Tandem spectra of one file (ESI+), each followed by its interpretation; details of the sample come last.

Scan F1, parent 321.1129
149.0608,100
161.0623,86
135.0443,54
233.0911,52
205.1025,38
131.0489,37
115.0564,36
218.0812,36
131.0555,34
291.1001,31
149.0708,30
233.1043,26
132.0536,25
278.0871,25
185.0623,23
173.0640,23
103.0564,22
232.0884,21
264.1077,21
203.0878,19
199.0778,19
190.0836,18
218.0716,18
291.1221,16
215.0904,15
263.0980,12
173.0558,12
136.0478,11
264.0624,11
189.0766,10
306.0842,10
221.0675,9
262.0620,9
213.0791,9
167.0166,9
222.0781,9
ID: Ion formula probably C20H17O4+. RT = 8.3 min

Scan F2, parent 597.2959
310.1427,100 (C17H21NNaO3+)
311.1320,13
311.1503,11
164.0340,7
202.0638,6 (C13H9NNa+)
298.1307,5
292.9062,5
310.1657,4
310.1184,4
135.0390,4
263.0786,3
514.2135,3
143.0572,3
ID: [2M+Na]+ of C17H21NO3, probably Piperanine, O=C(C=CCCc1ccc2c(c1)OCO2)N1CCCCC1. Likely class: Benzodioxoles. Another ion of the same compound would help confirm this. Estimated probability 0.79. RT = 8.3 min

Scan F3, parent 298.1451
141.0700,100 (C11H9+)
169.0662,53 (C12H9O+)
131.0522,36
115.0525,20
142.0765,17
185.0582,16
103.0527,15
138.0905,15
227.0673,14
142.0675,12 (C10H8N+)
161.0547,12
143.0502,11 (C10H7O+)
232.1345,10 (C14H18NO2+)
197.0594,10 (C13H9O2+)
170.0715,9
147.0522,9
116.0596,8
115.0636,8
128.0644,8
124.0754,7 (C7H10NO+)
202.1205,7
150.0904,7
123.0471,6
199.0838,6
201.0675,6
199.0700,6
132.0522,6
189.0516,6
131.0598,5
187.0372,5
198.0599,5
143.0783,5
115.9655,4
217.0539,4
230.1286,4
147.0423,4
ID: Likely formula C18H19NO3 ([M+H]+, ion C18H20NO3+). Estimated probability 0.81. RT = 8.7 min

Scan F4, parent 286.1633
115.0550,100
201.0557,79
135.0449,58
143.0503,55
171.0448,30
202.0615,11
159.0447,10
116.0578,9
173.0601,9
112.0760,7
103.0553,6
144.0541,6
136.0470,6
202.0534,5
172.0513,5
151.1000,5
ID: Small ions: 115.0550 C9H7+, 103.0553 C8H7+. RT = 8.7 min

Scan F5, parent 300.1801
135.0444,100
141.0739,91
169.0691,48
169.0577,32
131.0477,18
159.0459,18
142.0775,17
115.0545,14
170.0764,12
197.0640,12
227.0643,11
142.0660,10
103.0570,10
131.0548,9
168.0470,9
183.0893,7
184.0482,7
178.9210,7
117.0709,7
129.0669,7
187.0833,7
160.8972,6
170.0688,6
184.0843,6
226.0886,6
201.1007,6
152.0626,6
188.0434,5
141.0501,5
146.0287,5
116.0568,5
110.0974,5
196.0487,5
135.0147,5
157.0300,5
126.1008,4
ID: Small ions: 142.0660 C10H8N+, 117.0709 C9H9+, 110.0974 C7H12N+. RT = 8.9 min

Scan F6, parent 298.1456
141.0706,100 (C11H9+)
169.0666,57 (C12H9O+)
115.0571,25
103.0556,17 (C8H7+)
135.0490,14
131.0515,14 (C9H7O+)
142.0757,10
170.0742,10
197.0567,7
227.0807,6
159.0454,6 (C10H7O2+)
139.0471,5
143.0878,5 (C11H11+)
135.0409,5
126.0916,5 (C7H12NO+)
125.0805,4
115.0500,4
197.0691,4
201.0880,3
229.0523,3
ID: Ion formula probably C18H20NO3+. Estimated probability 0.74. RT = 8.9 min

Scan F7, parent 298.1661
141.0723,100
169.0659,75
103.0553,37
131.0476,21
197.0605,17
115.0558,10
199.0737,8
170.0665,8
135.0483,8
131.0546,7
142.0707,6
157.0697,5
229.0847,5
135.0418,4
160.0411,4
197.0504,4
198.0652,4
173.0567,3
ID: Small ions: 115.0558 C9H7+, 103.0553 C8H7+. RT = 8.9 min

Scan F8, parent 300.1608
131.0503,100 (C9H7O+)
103.0551,79 (C8H7+)
135.0442,73 (C8H7O2+)
103.0451,25
132.0571,25
170.0677,22
169.0650,20 (C12H9O+)
142.0752,18
115.0546,18 (C9H7+)
141.0746,14
161.0573,11
104.0609,11
130.0336,9
187.0839,9
161.0654,9
132.0500,9
145.1059,9
199.0704,8
112.0805,8
171.0683,8
160.0495,7
115.0296,7
150.0222,7
175.0244,7
117.0566,7 (C5H9O3+)
151.0430,7
157.0276,7
128.0603,6
195.0768,6
137.9940,6
120.0523,6
143.0561,5
170.9699,5
174.0933,5 (C11H12NO+)
228.0768,5
142.1201,5
ID: Ion formula probably C18H22NO3+. Estimated probability 0.84. RT = 8.9 min

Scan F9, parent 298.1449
141.0705,100 (C11H9+)
131.0497,76 (C9H7O+)
169.0653,58 (C12H9O+)
103.0544,48 (C8H7+)
141.0766,28
199.0694,14
135.0397,10
115.0568,9
227.0676,8
200.0865,7
210.8910,6
142.0733,6
198.0638,6
131.0827,6
171.0879,6
170.9740,5
222.0661,5
197.0583,5
161.0619,5 (C10H9O2+)
148.0466,4
104.0570,4
238.0795,4
142.0644,4
194.8644,4
197.0722,4
228.0732,4
143.0862,3
198.0719,3
132.0450,3
205.0508,3
172.0617,3
119.0511,3
112.0723,3
ID: Ion formula probably C18H20NO3+. Estimated probability 0.89. RT = 8.9 min

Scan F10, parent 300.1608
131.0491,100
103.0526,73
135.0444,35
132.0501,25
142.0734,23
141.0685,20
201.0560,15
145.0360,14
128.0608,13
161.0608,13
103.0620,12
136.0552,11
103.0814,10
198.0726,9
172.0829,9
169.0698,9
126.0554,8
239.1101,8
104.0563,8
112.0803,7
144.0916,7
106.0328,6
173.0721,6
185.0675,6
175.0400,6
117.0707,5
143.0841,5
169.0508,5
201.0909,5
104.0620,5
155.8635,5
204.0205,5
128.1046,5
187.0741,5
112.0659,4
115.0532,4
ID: Ion formula probably C18H22NO3+. RT = 8.9 min

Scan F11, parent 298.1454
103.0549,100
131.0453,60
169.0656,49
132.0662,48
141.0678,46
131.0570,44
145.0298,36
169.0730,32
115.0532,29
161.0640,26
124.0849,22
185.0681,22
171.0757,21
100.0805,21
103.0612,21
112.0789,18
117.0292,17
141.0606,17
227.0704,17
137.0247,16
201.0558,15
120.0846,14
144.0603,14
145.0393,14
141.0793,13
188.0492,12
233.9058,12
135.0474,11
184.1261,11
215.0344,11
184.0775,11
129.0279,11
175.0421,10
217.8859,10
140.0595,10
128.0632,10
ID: Ion formula probably C18H20NO3+. RT = 8.9 min

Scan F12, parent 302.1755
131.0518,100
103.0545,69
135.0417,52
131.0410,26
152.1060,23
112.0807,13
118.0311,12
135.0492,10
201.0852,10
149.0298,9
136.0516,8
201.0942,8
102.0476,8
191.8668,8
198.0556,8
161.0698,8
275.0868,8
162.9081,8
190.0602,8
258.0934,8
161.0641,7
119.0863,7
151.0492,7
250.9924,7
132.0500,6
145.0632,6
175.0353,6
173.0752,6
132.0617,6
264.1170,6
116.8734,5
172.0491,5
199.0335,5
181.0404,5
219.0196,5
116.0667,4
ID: Ion formula probably C18H24NO3+. Some main peaks are unassigned, so the spectrum may be mixed. RT = 9.0 min

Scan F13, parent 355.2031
135.0454,100 (C8H7O2+)
149.0234,17 (C8H5O3+)
131.0498,15 (C9H7O+)
136.0501,13
103.0541,9 (C8H7+)
149.0310,7
173.0627,7
161.0580,5
147.0458,5 (C9H7O2+)
145.0649,4
132.0602,4
106.0451,3
ID: Ion formula probably C21H27N2O3+. A better scan would help confirm this. Estimated probability 0.78. RT = 9.0 min

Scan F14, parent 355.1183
135.0446,100 (C8H7O2+)
149.0246,18 (C8H5O3+)
131.0501,16 (C9H7O+)
136.0477,13
173.0615,12 (C11H9O2+)
103.0555,6 (C8H7+)
161.0587,4
149.0169,4
130.0398,4
148.0560,3
203.0878,3
ID: Tentatively Sesamin, c1cc2c(cc1C1OCC3C(c4ccc5c(c4)OCO5)OCC13)OCO2 or a related isomer (C20H18O6, [M+H]+). Estimated probability 0.52. RT = 9.0 min.
Ranked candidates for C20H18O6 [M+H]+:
  Hinokinin, O=C1OCC(Cc2ccc3c(c2)OCO3)C1Cc1ccc2c(c1)OCO2, p=20%
  Sesamin, c1cc2c(cc1C1OCC3C(c4ccc5c(c4)OCO5)OCC13)OCO2, p=18%
  c1cc2c(cc1C1OCC3(c4ccc5c(c4)OCO5)COCC13)OCO2, p=5%
  4,5-bis(1,3-benzodioxol-5-ylmethyl)oxolan-3-one, O=C1COC(Cc2ccc3c(c2)OCO3)C1Cc1ccc2c(c1)OCO2, p=4%
  c1cc2c(c(C3OCC4C(c5cccc6c5OCO6)OCC34)c1)OCO2, p=4%
  none of these, p=49%

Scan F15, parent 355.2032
135.0450,100 (C8H7O2+)
149.0247,15 (C8H5O3+)
131.0491,14 (C9H7O+)
136.0478,12
173.0601,7 (C11H9O2+)
103.0556,6 (C8H7+)
231.0826,4
143.0481,4
112.0756,3
ID: Ion formula probably C21H27N2O3+. Estimated probability 0.80. RT = 9.0 min

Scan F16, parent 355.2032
135.0448,100 (C8H7O2+)
149.0251,27 (C8H5O3+)
173.0619,15 (C11H9O2+)
131.0504,11 (C9H7O+)
103.0553,5 (C8H7+)
136.0498,5
105.0360,4
161.0601,4 (C10H9O2+)
129.0704,4 (C10H9+)
106.0412,4
136.0553,4
147.0399,4
192.0486,3
117.0741,3
ID: Ion formula probably C21H27N2O3+. A better scan would help confirm this. Estimated probability 0.78. RT = 9.0 min

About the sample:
Species: Piper nigrum
Acquired on: Xevo G2 Q-Tof
Method: positive ion mode, C18, Xevo G2 Q-TOF
Extract: methanol
Material: plant fruit
Data set: LC-MS/MS data from 337 Medicinal Plants listed in Korean Pharmacopeia
MassIVE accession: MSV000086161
